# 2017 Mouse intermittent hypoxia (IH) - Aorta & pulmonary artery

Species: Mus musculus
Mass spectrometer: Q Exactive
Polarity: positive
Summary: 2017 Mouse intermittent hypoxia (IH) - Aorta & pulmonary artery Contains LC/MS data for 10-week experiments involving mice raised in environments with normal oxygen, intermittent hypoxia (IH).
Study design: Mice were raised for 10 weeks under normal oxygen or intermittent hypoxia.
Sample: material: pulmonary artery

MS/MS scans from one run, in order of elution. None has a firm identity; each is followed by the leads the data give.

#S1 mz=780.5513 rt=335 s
184.074:100[C5H15NO4P+] 146.982:53 86.097:35[C5H12N+] 95.086:6[C7H11+] 81.070:6[C6H9+] 125.000:5[C2H6O4P+] 597.486:5[C32H70O7P+ (C12H9NO lost)]
-> Tentatively the lipid PC 36:5 (C44H78NO8P, [M+H]+). (p = 0.68)

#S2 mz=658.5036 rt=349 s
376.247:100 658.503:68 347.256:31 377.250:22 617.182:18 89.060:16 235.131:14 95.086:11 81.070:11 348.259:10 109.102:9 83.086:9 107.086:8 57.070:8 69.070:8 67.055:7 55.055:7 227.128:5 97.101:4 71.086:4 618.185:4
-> Fragments with one fitting formula: 109.102 C8H13+, 107.086 C8H11+, 95.086 C7H11+, 89.060 C4H9O2+, 83.086 C6H11+, 81.070 C6H9+, 69.070 C5H9+, 67.055 C5H7+, 57.070 C4H9+, 55.055 C4H7+. Often a marker: 89.060 (polyethylene glycol unit); isomers are possible. Formula: undetermined. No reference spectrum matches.

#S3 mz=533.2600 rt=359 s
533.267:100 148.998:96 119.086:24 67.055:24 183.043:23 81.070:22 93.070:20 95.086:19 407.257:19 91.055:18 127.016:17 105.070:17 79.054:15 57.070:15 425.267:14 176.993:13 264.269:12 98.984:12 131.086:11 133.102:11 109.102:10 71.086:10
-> Fragments with one fitting formula: 133.102 C10H13+, 131.086 C10H11+, 119.086 C9H11+, 109.102 C8H13+, 105.070 C8H9+, 95.086 C7H11+, 93.070 C7H9+, 91.055 C7H7+, 81.070 C6H9+, 79.054 C6H7+, 71.086 C5H11+, 67.055 C5H7+, 57.070 C4H9+. Often a marker: 91.055 (benzyl or tropylium); isomers are possible. Formula: undetermined. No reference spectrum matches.
